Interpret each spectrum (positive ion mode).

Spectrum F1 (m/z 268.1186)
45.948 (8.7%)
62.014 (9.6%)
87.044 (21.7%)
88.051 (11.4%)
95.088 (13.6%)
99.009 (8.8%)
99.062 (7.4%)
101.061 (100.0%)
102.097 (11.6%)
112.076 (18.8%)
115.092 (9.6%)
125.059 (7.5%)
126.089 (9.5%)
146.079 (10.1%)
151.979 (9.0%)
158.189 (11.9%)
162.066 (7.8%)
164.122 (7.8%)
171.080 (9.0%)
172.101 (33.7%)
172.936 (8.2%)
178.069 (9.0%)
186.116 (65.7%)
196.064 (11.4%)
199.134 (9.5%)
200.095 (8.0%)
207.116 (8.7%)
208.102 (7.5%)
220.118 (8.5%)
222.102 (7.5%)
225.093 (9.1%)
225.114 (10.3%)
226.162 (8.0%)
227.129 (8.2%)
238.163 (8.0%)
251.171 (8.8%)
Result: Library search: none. No confident formula. Precursor loses HNCO to 225.114. By mass alone: 99.009 C4H3O3+, 87.044 C4H7O2+. Retention time: 10.3 min.

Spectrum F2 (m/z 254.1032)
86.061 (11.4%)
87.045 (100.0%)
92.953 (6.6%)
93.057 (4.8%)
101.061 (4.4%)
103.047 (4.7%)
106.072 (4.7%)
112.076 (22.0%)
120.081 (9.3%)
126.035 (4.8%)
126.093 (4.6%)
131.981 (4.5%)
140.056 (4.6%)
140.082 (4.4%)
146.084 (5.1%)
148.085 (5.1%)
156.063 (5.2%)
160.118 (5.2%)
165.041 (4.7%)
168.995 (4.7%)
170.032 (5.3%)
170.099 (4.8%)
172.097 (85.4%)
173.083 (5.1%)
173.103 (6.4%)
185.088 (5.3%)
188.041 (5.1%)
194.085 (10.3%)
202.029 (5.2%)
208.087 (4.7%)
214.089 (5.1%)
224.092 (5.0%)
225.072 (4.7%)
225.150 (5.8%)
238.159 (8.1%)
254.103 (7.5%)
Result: Tentative composition C12H16NO5+. A better scan would help confirm this. Retention time: 10.1 min.
Assigned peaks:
  254.103 = C12H16NO5+ precursor
  224.092 = C11H14NO4+ loss of CH2O
  172.097 = C8H14NO3+ loss of C4H2O2
  140.056 = C3H10NO5+
  120.081 = C8H10N+
  112.076 = C6H10NO+
  101.061 = C5H9O2+
  87.045 = C4H7O2+
  86.061 = C4H8NO+

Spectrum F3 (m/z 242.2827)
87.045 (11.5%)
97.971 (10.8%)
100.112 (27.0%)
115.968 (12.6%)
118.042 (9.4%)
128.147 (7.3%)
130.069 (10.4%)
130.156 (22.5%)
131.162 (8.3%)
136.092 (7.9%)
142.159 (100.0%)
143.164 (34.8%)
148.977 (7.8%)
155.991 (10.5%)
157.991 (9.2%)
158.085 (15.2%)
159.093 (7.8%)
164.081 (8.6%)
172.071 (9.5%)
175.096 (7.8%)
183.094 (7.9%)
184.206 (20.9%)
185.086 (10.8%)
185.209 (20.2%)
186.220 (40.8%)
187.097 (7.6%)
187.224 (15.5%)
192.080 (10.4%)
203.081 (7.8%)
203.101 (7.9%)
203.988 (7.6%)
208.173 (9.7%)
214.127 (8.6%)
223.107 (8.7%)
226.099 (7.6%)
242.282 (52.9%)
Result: [M]+ of C16H36N; best candidate, uncertain: Tetrabutylammonium, CCCC[N+](CCCC)(CCCC)CCCC. Some main peaks are unassigned, so the spectrum may be mixed. Retention time: 10.9 min.

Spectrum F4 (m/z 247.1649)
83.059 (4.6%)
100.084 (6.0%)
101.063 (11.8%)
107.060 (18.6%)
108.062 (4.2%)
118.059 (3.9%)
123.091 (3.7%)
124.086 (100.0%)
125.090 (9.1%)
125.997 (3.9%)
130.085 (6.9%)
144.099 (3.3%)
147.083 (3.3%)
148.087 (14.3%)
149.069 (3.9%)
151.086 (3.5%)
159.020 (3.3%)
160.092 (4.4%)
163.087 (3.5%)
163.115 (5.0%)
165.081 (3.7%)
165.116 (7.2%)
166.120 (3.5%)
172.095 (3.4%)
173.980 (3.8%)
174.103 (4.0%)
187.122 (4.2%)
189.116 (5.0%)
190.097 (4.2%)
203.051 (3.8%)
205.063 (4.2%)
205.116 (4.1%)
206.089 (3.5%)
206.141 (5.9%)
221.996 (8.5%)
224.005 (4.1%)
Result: Tentative composition C11H23N2O4+. Some main peaks are unassigned, so the spectrum may be mixed. Retention time: 11.0 min.

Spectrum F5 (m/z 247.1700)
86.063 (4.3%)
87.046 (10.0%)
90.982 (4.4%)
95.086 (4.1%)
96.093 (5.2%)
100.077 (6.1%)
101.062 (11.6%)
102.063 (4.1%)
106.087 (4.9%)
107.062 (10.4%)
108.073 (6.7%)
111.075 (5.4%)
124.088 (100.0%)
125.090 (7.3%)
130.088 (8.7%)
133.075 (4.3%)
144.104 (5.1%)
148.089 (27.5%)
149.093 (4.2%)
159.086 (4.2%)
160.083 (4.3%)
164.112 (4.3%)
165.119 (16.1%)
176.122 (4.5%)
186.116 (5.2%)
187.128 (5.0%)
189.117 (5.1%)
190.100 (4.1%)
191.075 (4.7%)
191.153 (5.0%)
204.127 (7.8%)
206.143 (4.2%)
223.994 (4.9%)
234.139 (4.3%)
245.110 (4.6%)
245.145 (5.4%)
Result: Tentative composition C16H23O2+. Retention time: 10.2 min.
Assigned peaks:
  95.086 = C7H11+

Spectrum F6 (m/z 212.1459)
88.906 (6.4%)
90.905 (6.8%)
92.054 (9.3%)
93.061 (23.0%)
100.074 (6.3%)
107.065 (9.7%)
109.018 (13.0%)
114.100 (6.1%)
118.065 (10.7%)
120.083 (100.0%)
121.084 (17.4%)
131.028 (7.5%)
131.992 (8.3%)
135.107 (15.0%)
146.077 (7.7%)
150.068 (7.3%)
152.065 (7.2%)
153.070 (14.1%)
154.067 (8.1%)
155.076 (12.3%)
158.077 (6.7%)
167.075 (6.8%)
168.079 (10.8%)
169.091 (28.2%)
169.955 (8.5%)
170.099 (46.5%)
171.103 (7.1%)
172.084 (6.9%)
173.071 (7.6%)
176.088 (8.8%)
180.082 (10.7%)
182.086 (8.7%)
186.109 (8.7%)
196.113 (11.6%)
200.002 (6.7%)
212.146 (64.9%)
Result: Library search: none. Tentative formulas, best first: C12H22NS+ (36% of fragment height). Precursor loses C3H6 to 170.099. Retention time: 10.3 min.

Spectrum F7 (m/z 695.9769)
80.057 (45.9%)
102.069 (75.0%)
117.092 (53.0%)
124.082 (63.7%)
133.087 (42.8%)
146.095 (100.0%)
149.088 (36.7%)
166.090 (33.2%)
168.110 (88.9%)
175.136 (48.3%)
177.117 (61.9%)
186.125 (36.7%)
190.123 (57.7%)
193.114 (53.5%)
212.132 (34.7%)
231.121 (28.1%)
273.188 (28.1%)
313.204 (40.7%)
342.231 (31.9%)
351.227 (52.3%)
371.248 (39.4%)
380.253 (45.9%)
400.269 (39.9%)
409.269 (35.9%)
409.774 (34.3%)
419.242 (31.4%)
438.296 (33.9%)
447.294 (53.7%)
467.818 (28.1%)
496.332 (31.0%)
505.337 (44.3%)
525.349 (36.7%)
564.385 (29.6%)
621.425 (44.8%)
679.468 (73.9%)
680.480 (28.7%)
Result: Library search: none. No confident formula. By mass alone: 117.092 C6H13O2+. Retention time: 10.2 min.

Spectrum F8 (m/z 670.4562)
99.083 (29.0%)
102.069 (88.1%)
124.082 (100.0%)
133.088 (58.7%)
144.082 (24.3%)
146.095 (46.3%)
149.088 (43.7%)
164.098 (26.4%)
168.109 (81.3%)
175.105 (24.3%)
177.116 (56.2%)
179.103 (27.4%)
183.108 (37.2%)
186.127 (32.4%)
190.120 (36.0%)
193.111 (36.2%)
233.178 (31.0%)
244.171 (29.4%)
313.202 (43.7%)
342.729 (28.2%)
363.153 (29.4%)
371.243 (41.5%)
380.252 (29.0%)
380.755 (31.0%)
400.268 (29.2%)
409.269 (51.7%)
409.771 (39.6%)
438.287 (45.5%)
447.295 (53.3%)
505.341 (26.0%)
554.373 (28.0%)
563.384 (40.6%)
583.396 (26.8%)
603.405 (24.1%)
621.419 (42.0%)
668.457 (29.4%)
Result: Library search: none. No confident formula. By mass alone: 144.082 C10H10N+. Retention time: 10.1 min.

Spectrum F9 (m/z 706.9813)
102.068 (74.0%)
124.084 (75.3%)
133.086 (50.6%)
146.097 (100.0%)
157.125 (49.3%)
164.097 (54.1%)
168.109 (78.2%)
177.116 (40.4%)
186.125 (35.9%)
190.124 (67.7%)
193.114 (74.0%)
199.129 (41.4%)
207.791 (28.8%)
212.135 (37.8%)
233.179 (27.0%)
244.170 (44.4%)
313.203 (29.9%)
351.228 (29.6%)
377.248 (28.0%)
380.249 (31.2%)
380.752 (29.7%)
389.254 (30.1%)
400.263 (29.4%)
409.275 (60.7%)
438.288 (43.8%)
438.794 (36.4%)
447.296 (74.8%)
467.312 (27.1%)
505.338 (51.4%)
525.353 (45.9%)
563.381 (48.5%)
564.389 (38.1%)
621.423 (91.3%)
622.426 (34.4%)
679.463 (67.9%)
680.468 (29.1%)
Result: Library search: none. No confident formula. By mass alone: 146.097 C10H12N+. Retention time: 10.2 min.

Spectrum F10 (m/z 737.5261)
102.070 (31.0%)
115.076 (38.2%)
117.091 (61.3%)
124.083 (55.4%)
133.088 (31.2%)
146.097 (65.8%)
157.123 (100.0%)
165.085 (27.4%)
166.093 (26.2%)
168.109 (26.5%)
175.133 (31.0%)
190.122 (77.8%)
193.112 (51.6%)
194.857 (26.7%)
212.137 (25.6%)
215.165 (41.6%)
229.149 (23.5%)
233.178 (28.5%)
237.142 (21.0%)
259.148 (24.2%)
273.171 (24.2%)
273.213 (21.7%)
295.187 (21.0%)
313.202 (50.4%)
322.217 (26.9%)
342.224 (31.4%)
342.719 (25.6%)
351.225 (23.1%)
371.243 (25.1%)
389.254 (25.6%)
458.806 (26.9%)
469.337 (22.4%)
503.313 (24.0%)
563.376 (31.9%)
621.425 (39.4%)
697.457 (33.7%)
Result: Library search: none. No confident formula. By mass alone: 157.123 C9H17O2+, 146.097 C10H12N+. Retention time: 10.3 min.

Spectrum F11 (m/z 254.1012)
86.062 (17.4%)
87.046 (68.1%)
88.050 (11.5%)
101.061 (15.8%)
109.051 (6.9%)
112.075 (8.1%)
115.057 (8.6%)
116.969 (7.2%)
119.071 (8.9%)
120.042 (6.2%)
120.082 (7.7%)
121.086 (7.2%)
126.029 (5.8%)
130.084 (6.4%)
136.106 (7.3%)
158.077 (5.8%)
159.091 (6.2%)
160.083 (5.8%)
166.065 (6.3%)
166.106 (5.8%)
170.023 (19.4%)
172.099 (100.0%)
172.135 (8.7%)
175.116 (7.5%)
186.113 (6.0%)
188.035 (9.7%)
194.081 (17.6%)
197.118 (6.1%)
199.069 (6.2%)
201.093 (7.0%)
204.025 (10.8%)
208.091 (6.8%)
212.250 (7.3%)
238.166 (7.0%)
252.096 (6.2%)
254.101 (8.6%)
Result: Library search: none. No confident formula. Precursor loses C2H4O2 to 194.081. By mass alone: 121.086 C5H13O3+, 120.082 C8H10N+, 119.071 C5H11O3+, 101.061 C5H9O2+. Retention time: 10.7 min.

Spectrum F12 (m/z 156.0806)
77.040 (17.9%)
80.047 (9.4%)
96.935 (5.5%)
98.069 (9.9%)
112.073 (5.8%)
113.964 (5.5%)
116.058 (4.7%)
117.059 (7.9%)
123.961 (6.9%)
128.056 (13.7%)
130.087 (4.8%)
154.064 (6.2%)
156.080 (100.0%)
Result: Tentative composition C11H10N+. Retention time: 11.0 min.

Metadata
Species: Bacillus subtilis with Zea mays
Acquired on: maXis
Preparation in this study: Rhizosphere extracted with 80% methanol; maXis QTOF, C18 column, positive mode, 5 µL injection.
Extract: 80% methanol
Method: C18 column, positive mode, maXis
Treatment: Bacillus subtilis inoculation
Material: maize rhizosphere
Project: 2015 10 05 BacilliInteractions
Repository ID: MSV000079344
